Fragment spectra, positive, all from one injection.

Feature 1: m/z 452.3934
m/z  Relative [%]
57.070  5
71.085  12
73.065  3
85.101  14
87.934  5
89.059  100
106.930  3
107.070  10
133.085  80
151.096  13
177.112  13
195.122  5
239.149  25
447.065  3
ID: Likely CCCCCCCCCCCCCCOCCOCCOCCOCCOCCO or a close isomer (C24H50O6, [M+NH4]+). Class: Organooxygen compounds. RT 10.7 min.
Structure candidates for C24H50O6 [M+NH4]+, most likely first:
CCCCCCCCCCCCCCOCCOCCOCCOCCOCCO 73%
not listed 27%
Fragment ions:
m/z 239.149 C10H23O6+
m/z 195.122 C8H19O5+
m/z 151.096 C6H15O4+
m/z 107.070 C4H11O3+
m/z 85.101 C6H13+
m/z 71.085 C5H11+
m/z 57.070 C4H9+

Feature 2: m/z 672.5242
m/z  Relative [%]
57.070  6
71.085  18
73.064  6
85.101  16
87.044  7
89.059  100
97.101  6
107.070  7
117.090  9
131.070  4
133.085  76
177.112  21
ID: [M+NH4]+ of C34H70O11; a weak lead is CCCCCCCCCCCCCCOCCOCCOCCOCCOCCOCCOCCOCCOCCOCCO or something close to it. Class: Organooxygen compounds. RT 10.6 min.
Structure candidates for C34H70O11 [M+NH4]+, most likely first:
CCCCCCCCCCCCCCOCCOCCOCCOCCOCCOCCOCCOCCOCCOCCO 44%
not listed 56%
Fragment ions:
m/z 177.112 C8H17O4+
m/z 133.085 C6H13O3+
m/z 131.070 C6H11O3+
m/z 117.090 C6H13O2+
m/z 107.070 C4H11O3+
m/z 97.101 C7H13+
m/z 89.059 C4H9O2+
m/z 87.044 C4H7O2+
m/z 85.101 C6H13+
m/z 73.064 C4H9O+
m/z 71.085 C5H11+
m/z 57.070 C4H9+

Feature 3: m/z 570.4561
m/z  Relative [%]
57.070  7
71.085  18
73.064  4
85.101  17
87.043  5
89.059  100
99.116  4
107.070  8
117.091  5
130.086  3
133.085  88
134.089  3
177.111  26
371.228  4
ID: [M+NH4]+ of C29H60O9; a weak lead is CCCCCCCCCCCCCOCCOCCOCCOCCOCCOCCOCCOCCO or something close to it. Class: Organooxygen compounds. RT 10.4 min.
Structure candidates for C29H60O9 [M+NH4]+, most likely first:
CCCCCCCCCCCCCOCCOCCOCCOCCOCCOCCOCCOCCO 23%
CC(C)CCCCCCCCCCOCCOCCOCCOCCOCCOCCOCCOCCO 10%
not listed 67%
Fragment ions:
m/z 177.111 C8H17O4+
m/z 133.085 C6H13O3+
m/z 117.091 C6H13O2+
m/z 107.070 C4H11O3+
m/z 89.059 C4H9O2+
m/z 87.043 C4H7O2+
m/z 85.101 C6H13+
m/z 71.085 C5H11+
m/z 57.070 C4H9+

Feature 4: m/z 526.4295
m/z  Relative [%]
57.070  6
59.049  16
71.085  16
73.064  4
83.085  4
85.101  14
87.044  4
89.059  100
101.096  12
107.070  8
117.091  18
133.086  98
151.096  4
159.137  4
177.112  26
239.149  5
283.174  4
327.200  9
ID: [M+NH4]+ of C27H56O8; a weak lead is CCCCCCCCCCCCCOCCOCCOCCOCCOCCOCCOCCO or something close to it. RT 10.4 min.
Structure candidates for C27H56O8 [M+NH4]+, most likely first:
CCCCCCCCCCCCCOCCOCCOCCOCCOCCOCCOCCO 39%
CC(C)CCCCCCCCCCOCCOCCOCCOCCOCCOCCOCCO 4%
not listed 57%
Fragment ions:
m/z 327.200 C14H31O8+
m/z 283.174 C12H27O7+
m/z 239.149 C10H23O6+
m/z 117.091 C6H13O2+
m/z 107.070 C4H11O3+
m/z 101.096 C6H13O+
m/z 87.044 C4H7O2+
m/z 85.101 C6H13+
m/z 71.085 C5H11+
m/z 59.049 C3H7O+
m/z 57.070 C4H9+

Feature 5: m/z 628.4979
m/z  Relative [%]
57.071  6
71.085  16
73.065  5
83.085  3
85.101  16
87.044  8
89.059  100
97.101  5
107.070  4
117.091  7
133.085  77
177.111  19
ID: Likely formula C32H66O10 ([M+NH4]+, ion C32H70NO10+). Class: Organooxygen compounds. RT 10.6 min.
Structure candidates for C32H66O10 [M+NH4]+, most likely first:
CCCCCCCCCCCCCCOCCOCCOCCOCCOCCOCCOCCOCCOCCO 30%
not listed 70%
Fragment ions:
m/z 177.111 C8H17O4+
m/z 133.085 C6H13O3+
m/z 117.091 C6H13O2+
m/z 107.070 C4H11O3+
m/z 97.101 C7H13+
m/z 89.059 C4H9O2+
m/z 87.044 C4H7O2+
m/z 85.101 C6H13+
m/z 73.065 C4H9O+
m/z 71.085 C5H11+
m/z 57.071 C4H9+

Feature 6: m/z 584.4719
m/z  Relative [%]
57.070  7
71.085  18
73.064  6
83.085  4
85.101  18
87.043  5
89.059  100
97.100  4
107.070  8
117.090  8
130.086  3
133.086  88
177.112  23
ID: [M+NH4]+ of C30H62O9; a weak lead is CCCCCCCCCCCCCCOCCOCCOCCOCCOCCOCCOCCOCCO or something close to it. Class: Organooxygen compounds. RT 10.7 min.
Structure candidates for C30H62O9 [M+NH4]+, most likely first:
CCCCCCCCCCCCCCOCCOCCOCCOCCOCCOCCOCCOCCO 56%
not listed 44%
Fragment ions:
m/z 177.112 C8H17O4+
m/z 133.086 C6H13O3+
m/z 117.090 C6H13O2+
m/z 107.070 C4H11O3+
m/z 89.059 C4H9O2+
m/z 87.043 C4H7O2+
m/z 85.101 C6H13+
m/z 73.064 C4H9O+
m/z 71.085 C5H11+
m/z 57.070 C4H9+

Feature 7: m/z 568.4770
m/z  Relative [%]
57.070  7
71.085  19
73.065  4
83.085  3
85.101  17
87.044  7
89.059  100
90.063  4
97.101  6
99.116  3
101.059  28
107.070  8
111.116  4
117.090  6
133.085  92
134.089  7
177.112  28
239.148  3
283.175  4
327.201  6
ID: [M+NH4]+ of C30H62O8; a weak lead is CCCCCCCCCCCCCCCCOCCOCCOCCOCCOCCOCCOCCO or something close to it. RT 10.7 min.
Structure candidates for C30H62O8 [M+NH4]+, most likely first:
CCCCCCCCCCCCCCCCOCCOCCOCCOCCOCCOCCOCCO 41%
not listed 59%
Fragment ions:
m/z 327.201 C14H31O8+
m/z 283.175 C12H27O7+
m/z 117.090 C6H13O2+
m/z 111.116 C8H15+
m/z 107.070 C4H11O3+
m/z 101.059 C5H9O2+
m/z 97.101 C7H13+
m/z 87.044 C4H7O2+
m/z 85.101 C6H13+
m/z 73.065 C4H9O+
m/z 71.085 C5H11+
m/z 57.070 C4H9+

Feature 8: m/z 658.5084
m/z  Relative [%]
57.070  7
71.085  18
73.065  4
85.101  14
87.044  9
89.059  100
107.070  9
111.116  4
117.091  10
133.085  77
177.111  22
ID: [M+NH4]+ of C33H68O11; a weak lead is C13-Alcohol-10-ethoxylate, CCCCCCCCCCCCCOCCOCCOCCOCCOCCOCCOCCOCCOCCOCCO or something close to it. Class: Organooxygen compounds. RT 10.4 min.
Structure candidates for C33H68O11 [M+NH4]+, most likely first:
C13-Alcohol-10-ethoxylate, CCCCCCCCCCCCCOCCOCCOCCOCCOCCOCCOCCOCCOCCOCCO 24%
CC(C)CCCCCCCCCCOCCOCCOCCOCCOCCOCCOCCOCCOCCOCCO 4%
not listed 72%
Fragment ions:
m/z 177.111 C8H17O4+
m/z 133.085 C6H13O3+
m/z 117.091 C6H13O2+
m/z 107.070 C4H11O3+
m/z 89.059 C4H9O2+
m/z 87.044 C4H7O2+
m/z 85.101 C6H13+
m/z 71.085 C5H11+
m/z 57.070 C4H9+

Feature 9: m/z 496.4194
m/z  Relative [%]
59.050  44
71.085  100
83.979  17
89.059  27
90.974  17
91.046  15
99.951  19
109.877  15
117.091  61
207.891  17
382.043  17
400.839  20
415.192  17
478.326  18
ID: Best ion formula, uncertain: C26H58NO7+. RT 10.6 min.
Structure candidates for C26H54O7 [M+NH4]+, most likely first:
3,6,9,12,15,18-Hexaoxadotriacontan-1-ol, CCCCCCCCCCCCCCOCCOCCOCCOCCOCCOCCO 16%
CCCCCCCOCCOCCOCCOCCOCCOCCOCCCCCCC 5%
not listed 79%
Fragment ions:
m/z 117.091 C6H13O2+
m/z 71.085 C5H11+
m/z 59.050 C3H7O+

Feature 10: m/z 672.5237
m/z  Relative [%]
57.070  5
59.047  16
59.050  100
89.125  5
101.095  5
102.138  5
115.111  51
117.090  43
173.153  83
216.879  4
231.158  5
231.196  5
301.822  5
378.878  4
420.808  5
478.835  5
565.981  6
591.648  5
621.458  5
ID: Likely formula C34H70O11 ([M+NH4]+, ion C34H74NO11+). Class: Organooxygen compounds. RT 10.3 min.
Structure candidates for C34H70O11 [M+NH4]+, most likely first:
CCCCOC(C)COC(C)COC(C)COC(C)COC(C)COC(C)COC(C)COC(C)COC(C)COC(C)CO 23%
CCCCOCC(C)OCC(C)OCC(C)OCC(C)OCC(C)OCC(C)OCC(C)OCC(C)OCC(C)OCC(C)O (in silico) 15%
not listed 62%
Fragment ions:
m/z 231.158 C12H23O4+
m/z 173.153 C10H21O2+
m/z 117.090 C6H13O2+
m/z 115.111 C7H15O+
m/z 101.095 C6H13O+
m/z 59.050 C3H7O+
m/z 57.070 C4H9+

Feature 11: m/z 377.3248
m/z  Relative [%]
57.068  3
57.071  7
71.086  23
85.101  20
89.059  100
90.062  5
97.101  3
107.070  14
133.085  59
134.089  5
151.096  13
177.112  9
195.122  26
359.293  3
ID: [M+H]+ of C21H44O5; a weak lead is 2-[2-[2-(2-tridecoxyethoxy)ethoxy]ethoxy]ethanol, CCCCCCCCCCCCCOCCOCCOCCOCCO or something close to it. Class: Organooxygen compounds. RT 10.3 min.
Structure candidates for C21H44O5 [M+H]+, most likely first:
2-[2-[2-(2-tridecoxyethoxy)ethoxy]ethoxy]ethanol, CCCCCCCCCCCCCOCCOCCOCCOCCO 57%
not listed 43%
Fragment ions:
m/z 195.122 C8H19O5+
m/z 151.096 C6H15O4+
m/z 107.070 C4H11O3+
m/z 85.101 C6H13+
m/z 71.086 C5H11+

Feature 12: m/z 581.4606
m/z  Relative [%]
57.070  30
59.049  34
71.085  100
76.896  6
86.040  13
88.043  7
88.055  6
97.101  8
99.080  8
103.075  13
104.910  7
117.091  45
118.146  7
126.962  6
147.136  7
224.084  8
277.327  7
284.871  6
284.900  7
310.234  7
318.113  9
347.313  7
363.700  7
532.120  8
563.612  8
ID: Best ion formula, uncertain: C31H65O9+. RT 10.7 min.
Structure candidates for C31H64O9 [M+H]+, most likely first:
CCC(C)OCC(O)CC(C)OCC(COC(C)(C)CC(O)COC(C)C)C(C)(C)OC(CO)CC(C)(C)OC 4%
CCCCCCCCCCCCCOCC(C)OCC(C)OCCOCCOCCOCCOCCOCCO 4%
CCCCCCCCCCCCOCC(C)OCC(C)OCC(C)OCCOCCOCCOCCOCCO 3%
not listed 89%
Fragment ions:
m/z 347.313 C20H43O4+
m/z 117.091 C6H13O2+
m/z 103.075 C5H11O2+
m/z 99.080 C6H11O+
m/z 97.101 C7H13+
m/z 71.085 C5H11+
m/z 59.049 C3H7O+
m/z 57.070 C4H9+

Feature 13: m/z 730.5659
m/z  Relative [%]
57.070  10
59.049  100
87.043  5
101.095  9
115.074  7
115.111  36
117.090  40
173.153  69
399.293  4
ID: Likely formula C37H76O12 ([M+NH4]+, ion C37H80NO12+). Class: Organooxygen compounds. RT 10.5 min.
Structure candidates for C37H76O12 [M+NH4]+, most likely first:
CCCCOCC(C)OCC(C)OCC(C)OCC(C)OCC(C)OCC(C)OCC(C)OCC(C)OCC(C)OCC(C)OCC(C)O 35%
CCCCOC(C)COC(C)COC(C)COC(C)COC(C)COC(C)COC(C)COC(C)COC(C)COC(C)COC(C)CO 20%
CCCCOCCCOCCCOCCCOCCCOCCCOCCCOCCCOCCCOCCCOCCCOCCCO 3%
not listed 42%
Fragment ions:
m/z 173.153 C10H21O2+
m/z 117.090 C6H13O2+
m/z 115.111 C7H15O+
m/z 115.074 C6H11O2+
m/z 101.095 C6H13O+
m/z 87.043 C4H7O2+
m/z 59.049 C3H7O+
m/z 57.070 C4H9+

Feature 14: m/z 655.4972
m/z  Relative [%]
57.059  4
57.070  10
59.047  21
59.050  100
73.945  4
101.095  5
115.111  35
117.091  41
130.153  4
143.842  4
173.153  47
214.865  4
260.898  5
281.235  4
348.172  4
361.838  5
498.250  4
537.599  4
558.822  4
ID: Likely formula C34H70O11 ([M+H]+, ion C34H71O11+). Class: Organooxygen compounds. RT 10.3 min.
Structure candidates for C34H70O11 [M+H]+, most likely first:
CCCCOC(C)COC(C)COC(C)COC(C)COC(C)COC(C)COC(C)COC(C)COC(C)COC(C)CO 25%
CCCCOCC(C)OCC(C)OCC(C)OCC(C)OCC(C)OCC(C)OCC(C)OCC(C)OCC(C)OCC(C)O (in silico) 13%
not listed 62%
Fragment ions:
m/z 173.153 C10H21O2+
m/z 117.091 C6H13O2+
m/z 115.111 C7H15O+
m/z 101.095 C6H13O+
m/z 59.050 C3H7O+
m/z 57.070 C4H9+

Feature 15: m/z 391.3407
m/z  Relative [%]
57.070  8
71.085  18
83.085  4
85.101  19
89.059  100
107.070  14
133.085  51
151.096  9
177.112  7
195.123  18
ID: [M+H]+ of C22H46O5; a weak lead is 2-[2-[2-(2-tetradecoxyethoxy)ethoxy]ethoxy]ethanol, CCCCCCCCCCCCCCOCCOCCOCCOCCO or something close to it. Class: Organooxygen compounds. RT 10.7 min.
Structure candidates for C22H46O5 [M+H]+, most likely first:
2-[2-[2-(2-tetradecoxyethoxy)ethoxy]ethoxy]ethanol, CCCCCCCCCCCCCCOCCOCCOCCOCCO 64%
not listed 36%
Fragment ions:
m/z 195.123 C8H19O5+
m/z 151.096 C6H15O4+
m/z 107.070 C4H11O3+
m/z 85.101 C6H13+
m/z 71.085 C5H11+
m/z 57.070 C4H9+

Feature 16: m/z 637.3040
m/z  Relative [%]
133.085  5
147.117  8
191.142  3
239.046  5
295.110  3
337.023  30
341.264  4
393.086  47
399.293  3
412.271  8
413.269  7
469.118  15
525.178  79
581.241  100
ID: [M+H]+ of C33H50O8P2; best candidate, uncertain: CC(C)(C)c1ccc(OP2(=O)OCC3(CO2)COP(=O)(Oc2ccc(C(C)(C)C)cc2C(C)(C)C)OC3)c(C(C)(C)C)c1. This scan alone may not settle the call. RT 10.5 min.
Structure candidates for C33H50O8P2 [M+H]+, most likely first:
CC(C)(C)c1ccc(OP2(=O)OCC3(CO2)COP(=O)(Oc2ccc(C(C)(C)C)cc2C(C)(C)C)OC3)c(C(C)(C)C)c1 60%
not listed 40%
Fragment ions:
m/z 581.241 C29H43O8P2+
m/z 525.178 C25H35O8P2+
m/z 393.086 C15H23O8P2+
m/z 337.023 C11H15O8P2+
m/z 239.046 C11H12O4P+
m/z 147.117 C11H15+

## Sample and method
Source given for the study: environmental samples
Acquired on: LTQ Orbitrap Elite
Setting: coastal air
Material: aerosol
Latitude and longitude as deposited: 32.58 N, 117.13 W
Site: Imperial Beach
Method: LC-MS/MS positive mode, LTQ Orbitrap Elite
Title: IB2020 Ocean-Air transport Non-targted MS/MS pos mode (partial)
